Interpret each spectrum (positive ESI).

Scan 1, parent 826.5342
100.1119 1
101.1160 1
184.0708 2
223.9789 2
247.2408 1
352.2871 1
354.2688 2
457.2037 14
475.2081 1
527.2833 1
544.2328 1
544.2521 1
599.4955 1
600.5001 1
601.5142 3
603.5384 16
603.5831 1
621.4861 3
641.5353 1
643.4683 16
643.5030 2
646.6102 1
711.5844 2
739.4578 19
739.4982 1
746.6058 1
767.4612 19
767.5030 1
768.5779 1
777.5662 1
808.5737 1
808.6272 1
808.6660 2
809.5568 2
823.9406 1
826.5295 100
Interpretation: Tentative composition C46H78NNaO8P+. (p = 0.59). It comes off at 348 s.
Peaks:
  826.5295 C46H78NNaO8P+ (precursor)
  767.4612 C43H69NaO8P+
  739.4578 C41H67NNaO7P+•
  711.5844 C45H77NO5+•
  100.1119 C6H14N+

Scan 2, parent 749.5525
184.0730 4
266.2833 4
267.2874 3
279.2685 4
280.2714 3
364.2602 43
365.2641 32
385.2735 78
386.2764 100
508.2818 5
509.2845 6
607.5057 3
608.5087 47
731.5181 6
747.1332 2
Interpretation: Tentative composition C42H78NaO9+. Another ion of the same compound would help confirm this. (p = 0.77). It comes off at 401 s.
Peaks:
  386.2764 C23H39NaO3+•
  365.2641 C20H38NaO4+
  279.2685 C19H35O+

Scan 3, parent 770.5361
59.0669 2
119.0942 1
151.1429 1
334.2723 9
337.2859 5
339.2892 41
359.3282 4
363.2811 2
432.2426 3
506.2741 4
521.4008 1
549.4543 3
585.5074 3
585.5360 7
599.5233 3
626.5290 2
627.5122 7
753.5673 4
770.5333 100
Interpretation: Tentative composition C42H77NO9P+. A better scan would help confirm this. (p = 0.79). It comes off at 345 s.
Peaks:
  770.5333 C42H77NO9P+ (precursor)
  627.5122 C37H72O5P+
  626.5290 C37H73NO4P+
  599.5233 C36H71O6+
  585.5360 C36H74O3P+
  585.5074 C35H69O6+
  549.4543 C34H61O5+
  339.2892 C21H39O3+
  337.2859 C18H42O3P+
  334.2723 C21H36NO2+

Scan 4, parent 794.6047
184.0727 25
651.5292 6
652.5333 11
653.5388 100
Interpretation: Likely the lipid PC O-38:5 (C46H84NO7P, [M+H]+). (p = 0.81). It comes off at 415 s.
Peaks:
  184.0727 C5H15NO4P+

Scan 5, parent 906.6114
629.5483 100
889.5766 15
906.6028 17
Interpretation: C47H89NO13P+; most likely C47H85O13P as [M+NH4]+. No structure assigned. Class: Glycerophospholipids. (p = 0.82). It comes off at 367 s.
Peaks:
  906.6028 C47H89NO13P+ (precursor)
  889.5766 C47H86O13P+
  629.5483 C41H73O4+

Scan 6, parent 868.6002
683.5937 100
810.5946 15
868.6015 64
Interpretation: Tentative composition C48H87NO10P+. Class: Glycerophospholipids. (p = 0.86). It comes off at 409 s.

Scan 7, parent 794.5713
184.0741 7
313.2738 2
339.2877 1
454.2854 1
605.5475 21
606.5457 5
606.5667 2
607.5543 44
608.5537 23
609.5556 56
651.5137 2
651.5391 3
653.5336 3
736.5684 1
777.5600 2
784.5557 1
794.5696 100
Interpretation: Tentative composition C45H81NO8P+. A better scan would help confirm this. (p = 0.60). It comes off at 383 s.
Peaks:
  606.5457 C38H72NO4+
  605.5475 C39H73O4+
  184.0741 C5H15NO4P+

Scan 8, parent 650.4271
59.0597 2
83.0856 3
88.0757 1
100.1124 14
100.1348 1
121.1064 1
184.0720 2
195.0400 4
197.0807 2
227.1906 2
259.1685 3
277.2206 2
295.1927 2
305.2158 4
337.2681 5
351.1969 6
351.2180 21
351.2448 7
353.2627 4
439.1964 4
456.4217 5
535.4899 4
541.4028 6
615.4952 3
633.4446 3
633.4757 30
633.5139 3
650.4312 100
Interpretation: Small ions: 100.1124 C6H14N+, 83.0856 C6H11+, 59.0597 C2H7N2+. It comes off at 347 s.

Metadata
Sample origin: Mus musculus
Sample: treatment: control diet; strain: BL6 (C57BL/6J); time: 36 weeks of age; method: QTOF positive mode; material: sciatic nerve; genotype: db/+ heterozygote
Study: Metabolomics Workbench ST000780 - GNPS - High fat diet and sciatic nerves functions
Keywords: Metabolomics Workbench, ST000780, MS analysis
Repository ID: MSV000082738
